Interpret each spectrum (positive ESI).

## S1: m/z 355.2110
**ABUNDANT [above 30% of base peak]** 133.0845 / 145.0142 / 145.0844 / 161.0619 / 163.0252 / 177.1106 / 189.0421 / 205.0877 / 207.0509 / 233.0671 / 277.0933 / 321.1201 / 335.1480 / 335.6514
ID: No formula scored well. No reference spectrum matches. RT = 4.1 min

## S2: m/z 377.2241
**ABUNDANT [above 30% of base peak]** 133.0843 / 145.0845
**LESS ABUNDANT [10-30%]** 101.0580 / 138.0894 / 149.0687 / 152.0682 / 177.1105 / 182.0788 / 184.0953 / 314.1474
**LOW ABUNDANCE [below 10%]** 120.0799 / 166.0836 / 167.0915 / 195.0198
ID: By mass alone: 120.0799 C8H10N+. No formula scored well. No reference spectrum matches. RT = 4.2 min

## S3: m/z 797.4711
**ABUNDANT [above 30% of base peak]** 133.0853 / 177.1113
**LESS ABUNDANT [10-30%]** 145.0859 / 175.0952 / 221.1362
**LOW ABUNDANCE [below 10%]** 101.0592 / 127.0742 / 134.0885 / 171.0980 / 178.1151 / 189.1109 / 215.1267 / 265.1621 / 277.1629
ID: Tentative composition C35H73O19+. RT = 4.3 min.
Fragment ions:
  277.1629 C13H25O6+
  215.1267 C11H19O4+
  189.1109 C9H17O4+
  177.1113 C8H17O4+
  175.0952 C8H15O4+
  145.0859 C7H13O3+
  133.0853 C6H13O3+
  127.0742 C7H11O2+
  101.0592 C5H9O2+

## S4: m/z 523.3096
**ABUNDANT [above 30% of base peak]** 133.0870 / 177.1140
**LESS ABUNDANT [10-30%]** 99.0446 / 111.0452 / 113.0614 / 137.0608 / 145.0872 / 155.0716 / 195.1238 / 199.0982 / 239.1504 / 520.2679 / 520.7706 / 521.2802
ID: By mass alone: 99.0446 C5H7O2+. No formula scored well. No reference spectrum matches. RT = 4.6 min

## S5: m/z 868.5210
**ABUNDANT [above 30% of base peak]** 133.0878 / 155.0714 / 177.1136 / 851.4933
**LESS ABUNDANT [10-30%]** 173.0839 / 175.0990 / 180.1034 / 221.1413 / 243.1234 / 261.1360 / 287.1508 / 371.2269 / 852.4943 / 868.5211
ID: Precursor loses NH3 to 851.4933. No formula scored well. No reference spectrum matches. RT = 4.6 min

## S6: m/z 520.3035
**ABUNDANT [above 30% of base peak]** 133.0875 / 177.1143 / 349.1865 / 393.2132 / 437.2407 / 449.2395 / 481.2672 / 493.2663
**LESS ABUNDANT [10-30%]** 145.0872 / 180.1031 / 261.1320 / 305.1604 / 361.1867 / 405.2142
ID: No formula scored well. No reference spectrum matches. RT = 4.7 min

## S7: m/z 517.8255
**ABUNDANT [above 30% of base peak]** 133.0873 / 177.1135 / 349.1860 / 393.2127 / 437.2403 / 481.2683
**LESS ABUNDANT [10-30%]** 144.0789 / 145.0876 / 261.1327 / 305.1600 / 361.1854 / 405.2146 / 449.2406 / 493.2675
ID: No formula scored well. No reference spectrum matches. RT = 4.7 min

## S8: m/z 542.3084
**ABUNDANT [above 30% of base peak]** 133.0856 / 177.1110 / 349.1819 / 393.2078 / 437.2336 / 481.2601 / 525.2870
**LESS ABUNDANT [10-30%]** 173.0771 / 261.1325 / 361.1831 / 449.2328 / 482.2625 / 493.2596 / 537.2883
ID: No formula scored well. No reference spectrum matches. RT = 4.8 min

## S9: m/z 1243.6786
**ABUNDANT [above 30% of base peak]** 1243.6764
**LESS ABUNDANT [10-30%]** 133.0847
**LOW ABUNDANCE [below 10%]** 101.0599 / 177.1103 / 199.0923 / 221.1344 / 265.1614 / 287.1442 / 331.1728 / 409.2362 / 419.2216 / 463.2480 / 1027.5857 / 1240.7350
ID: By mass alone: 101.0599 C5H9O2+. No formula scored well. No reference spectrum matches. RT = 4.9 min

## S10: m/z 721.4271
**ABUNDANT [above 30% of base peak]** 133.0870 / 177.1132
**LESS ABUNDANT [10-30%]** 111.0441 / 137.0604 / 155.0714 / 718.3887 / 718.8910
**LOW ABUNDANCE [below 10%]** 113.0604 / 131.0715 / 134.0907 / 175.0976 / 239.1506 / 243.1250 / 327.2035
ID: By mass alone: 137.0604 C8H9O2+, 113.0604 C6H9O2+. No formula scored well. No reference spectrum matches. RT = 5.1 min

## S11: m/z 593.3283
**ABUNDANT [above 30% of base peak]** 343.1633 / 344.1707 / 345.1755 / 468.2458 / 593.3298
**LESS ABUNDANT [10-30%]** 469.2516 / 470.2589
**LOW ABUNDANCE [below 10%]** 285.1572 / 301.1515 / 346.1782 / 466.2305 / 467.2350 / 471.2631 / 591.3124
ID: C33H45N4O6+; most likely C33H44N4O6 as [M+H]+. No structure assigned. Class: Tetrapyrroles and derivatives. RT = 5.3 min.
Ranked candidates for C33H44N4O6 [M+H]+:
  CCC1=C(C)C(=O)NC1CC1=NC(=Cc2[nH]c(CC3NC(=O)C(CC)C3C)c(C)c2CCC(=O)O)C(CCC(=O)O)=C1C (in silico), p=0.12
  CCC=C(C)C(Cc1[nH]c(C=C2N=C(CC3NC(=O)C(C)=C3CC)C(C)=C2CCC(=O)O)c(CCC(=O)O)c1C)NC=O, p=0.04
  none of these, p=0.84
Fragment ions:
  593.3298 C33H45N4O6+ precursor
  468.2458 C26H34N3O5+ loss of C7H11NO
  343.1633 C19H23N2O4+

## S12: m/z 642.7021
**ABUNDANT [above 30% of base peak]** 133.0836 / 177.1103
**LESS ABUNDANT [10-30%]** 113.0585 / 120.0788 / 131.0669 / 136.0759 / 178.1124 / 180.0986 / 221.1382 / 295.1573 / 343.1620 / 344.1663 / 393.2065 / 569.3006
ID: By mass alone: 136.0759 C8H10NO+. No formula scored well. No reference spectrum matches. RT = 5.6 min

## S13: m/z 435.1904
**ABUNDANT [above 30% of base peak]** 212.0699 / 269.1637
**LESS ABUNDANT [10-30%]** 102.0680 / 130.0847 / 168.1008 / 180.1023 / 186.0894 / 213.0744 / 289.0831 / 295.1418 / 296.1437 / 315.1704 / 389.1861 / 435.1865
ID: Precursor loses CH2O2 to 389.1861. Candidate ion formulas, none certain: C17H31N4O7S+ (score 0.11, explains 96%). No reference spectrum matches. RT = 5.7 min

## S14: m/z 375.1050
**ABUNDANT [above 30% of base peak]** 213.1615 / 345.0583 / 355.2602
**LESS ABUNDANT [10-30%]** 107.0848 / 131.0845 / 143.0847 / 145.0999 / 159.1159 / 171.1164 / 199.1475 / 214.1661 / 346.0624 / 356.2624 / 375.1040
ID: Tentative composition C19H19O8+. This scan alone may not settle the call. RT = 5.7 min

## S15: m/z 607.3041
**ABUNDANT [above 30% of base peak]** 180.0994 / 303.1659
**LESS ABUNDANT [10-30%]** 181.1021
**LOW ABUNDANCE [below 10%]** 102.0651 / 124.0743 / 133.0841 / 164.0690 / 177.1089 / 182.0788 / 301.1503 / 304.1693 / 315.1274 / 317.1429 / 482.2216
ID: Tentative composition C33H41N4O7+. The selected precursor is its M+2 isotope peak. RT = 5.8 min

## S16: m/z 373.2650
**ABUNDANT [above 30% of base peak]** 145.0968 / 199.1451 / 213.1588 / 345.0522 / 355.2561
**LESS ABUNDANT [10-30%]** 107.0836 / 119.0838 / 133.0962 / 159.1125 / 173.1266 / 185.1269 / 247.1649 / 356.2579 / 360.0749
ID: By mass alone: 145.0968 C6H13N2O2+, 133.0962 C5H13N2O2+. No formula scored well. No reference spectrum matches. RT = 5.8 min

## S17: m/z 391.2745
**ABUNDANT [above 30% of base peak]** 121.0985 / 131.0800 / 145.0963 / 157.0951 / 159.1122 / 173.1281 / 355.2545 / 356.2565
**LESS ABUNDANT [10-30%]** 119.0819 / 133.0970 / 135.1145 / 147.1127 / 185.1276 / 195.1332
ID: Precursor loses 2 H2O to 355.2545. By mass alone: 145.0963 C6H13N2O2+. No formula scored well. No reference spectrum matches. RT = 5.8 min

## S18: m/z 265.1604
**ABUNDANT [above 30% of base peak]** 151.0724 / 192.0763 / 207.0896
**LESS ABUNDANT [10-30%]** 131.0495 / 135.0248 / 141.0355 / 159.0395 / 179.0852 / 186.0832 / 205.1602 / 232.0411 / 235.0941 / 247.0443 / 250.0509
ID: No formula scored well. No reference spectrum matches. RT = 5.9 min

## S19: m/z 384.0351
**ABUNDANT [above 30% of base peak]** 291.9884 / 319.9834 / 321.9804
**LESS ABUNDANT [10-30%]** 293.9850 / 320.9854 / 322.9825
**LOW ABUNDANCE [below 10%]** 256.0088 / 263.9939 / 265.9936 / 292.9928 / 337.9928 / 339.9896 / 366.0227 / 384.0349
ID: Likely inorganic or metal-containing ion. RT = 5.9 min

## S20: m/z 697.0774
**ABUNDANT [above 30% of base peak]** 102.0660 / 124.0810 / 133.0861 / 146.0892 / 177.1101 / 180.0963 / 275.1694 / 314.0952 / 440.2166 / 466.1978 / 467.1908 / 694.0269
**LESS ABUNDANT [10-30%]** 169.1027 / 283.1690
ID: By mass alone: 133.0861 C6H13O3+. Commonly read as 133.0861 (polyethylene glycol unit), though other structures fit. No formula scored well. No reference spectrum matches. RT = 6.0 min

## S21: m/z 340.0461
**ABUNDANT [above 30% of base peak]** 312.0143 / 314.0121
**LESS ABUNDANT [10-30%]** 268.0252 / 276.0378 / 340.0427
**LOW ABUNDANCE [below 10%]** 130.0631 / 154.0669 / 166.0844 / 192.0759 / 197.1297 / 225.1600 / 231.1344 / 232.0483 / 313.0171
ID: Precursor loses C2H4 to 312.0143. No formula scored well. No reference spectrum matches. RT = 6.0 min

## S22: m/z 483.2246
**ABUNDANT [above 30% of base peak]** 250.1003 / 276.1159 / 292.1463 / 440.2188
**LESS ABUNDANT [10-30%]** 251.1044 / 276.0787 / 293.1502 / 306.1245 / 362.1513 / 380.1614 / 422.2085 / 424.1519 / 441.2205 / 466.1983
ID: [M+H]+ of C27H31FN2O5; best candidate, uncertain: CC(C)c1c(C(N)=O)c(-c2ccccc2)c(-c2ccc(F)cc2)n1CCC(O)CC(O)CC(=O)O. Class: Pyrroles. RT = 6.1 min.
Ranked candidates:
  CC(C)c1c(C(N)=O)c(-c2ccccc2)c(-c2ccc(F)cc2)n1CCC(O)CC(O)CC(=O)O as [M+H]+, p=0.69
  CC(C)n1c(CCC(O)CC(O)CC(=O)O)c(-c2ccc(F)cc2)c(-c2ccccc2)c1C(N)=O as [M+H]+, p=0.04
  CC(C)c1c(C(=O)O)c(-c2ccccc2)c(-c2ccc(F)cc2)n1CCC1CC(O)CC(=O)O1 as [M+NH4]+, p=0.04
  none of these, p=0.23
Fragment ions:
  422.2085 C26H30O5+•
  380.1614 C23H24O5+•
  250.1003 C14H15FO3+•

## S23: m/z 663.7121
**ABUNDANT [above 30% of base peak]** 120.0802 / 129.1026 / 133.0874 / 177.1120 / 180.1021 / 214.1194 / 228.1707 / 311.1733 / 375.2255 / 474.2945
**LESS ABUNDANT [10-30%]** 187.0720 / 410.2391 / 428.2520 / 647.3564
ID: By mass alone: 129.1026 C6H13N2O+, 120.0802 C8H10N+. Commonly read as 120.0802 (phenylalanine immonium), though other structures fit. No formula scored well. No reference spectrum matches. RT = 6.2 min

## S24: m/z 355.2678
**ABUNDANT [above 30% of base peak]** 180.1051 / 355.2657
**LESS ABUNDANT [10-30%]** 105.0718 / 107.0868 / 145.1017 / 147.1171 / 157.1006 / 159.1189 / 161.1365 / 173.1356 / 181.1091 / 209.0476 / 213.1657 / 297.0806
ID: By mass alone: 147.1171 C11H15+, 145.1017 C11H13+. No formula scored well. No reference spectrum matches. RT = 6.2 min

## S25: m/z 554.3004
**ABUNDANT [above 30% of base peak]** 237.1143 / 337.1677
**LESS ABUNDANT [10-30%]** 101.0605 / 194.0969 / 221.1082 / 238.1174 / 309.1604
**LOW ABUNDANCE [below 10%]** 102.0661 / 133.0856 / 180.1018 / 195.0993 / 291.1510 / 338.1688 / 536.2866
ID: By mass alone: 101.0605 C5H9O2+. No formula scored well. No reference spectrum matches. RT = 6.3 min

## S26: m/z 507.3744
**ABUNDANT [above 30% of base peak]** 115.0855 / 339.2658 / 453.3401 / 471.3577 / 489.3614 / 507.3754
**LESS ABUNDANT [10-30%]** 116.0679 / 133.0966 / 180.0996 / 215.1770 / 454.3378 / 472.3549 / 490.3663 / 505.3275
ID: Precursor loses H2O to 489.3614, 3 H2O to 453.3401. By mass alone: 133.0966 C5H13N2O2+, 115.0855 C5H11N2O+. No formula scored well. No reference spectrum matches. RT = 6.3 min

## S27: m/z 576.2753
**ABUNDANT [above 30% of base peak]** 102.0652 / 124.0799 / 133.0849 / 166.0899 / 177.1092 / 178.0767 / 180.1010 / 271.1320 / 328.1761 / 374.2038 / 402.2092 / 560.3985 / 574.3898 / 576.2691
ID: By mass alone: 102.0652 C3H8N3O+. No formula scored well. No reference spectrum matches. RT = 6.3 min

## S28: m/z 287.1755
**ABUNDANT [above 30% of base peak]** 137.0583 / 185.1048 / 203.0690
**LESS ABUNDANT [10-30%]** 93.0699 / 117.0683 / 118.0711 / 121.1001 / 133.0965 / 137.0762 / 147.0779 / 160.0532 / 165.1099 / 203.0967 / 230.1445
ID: Tentative composition C17H23N2O2+. Much of the strong signal is not assigned to this ion. RT = 6.4 min

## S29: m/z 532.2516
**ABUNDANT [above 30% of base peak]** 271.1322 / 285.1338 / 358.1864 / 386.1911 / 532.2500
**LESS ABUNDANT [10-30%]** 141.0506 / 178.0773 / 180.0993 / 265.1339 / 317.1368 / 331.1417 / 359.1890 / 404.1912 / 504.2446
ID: Precursor loses C6H10O4 to 386.1911. No formula scored well. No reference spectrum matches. RT = 6.4 min

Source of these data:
The study covers: Homo sapiens, Rattus norvegicus
Mass spectrometer: maXis
Preparation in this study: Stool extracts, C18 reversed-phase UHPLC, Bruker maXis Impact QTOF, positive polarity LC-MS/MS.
Sample: material: stool; method: C18 RP-UHPLC, positive mode, Bruker maXis Impact
Study: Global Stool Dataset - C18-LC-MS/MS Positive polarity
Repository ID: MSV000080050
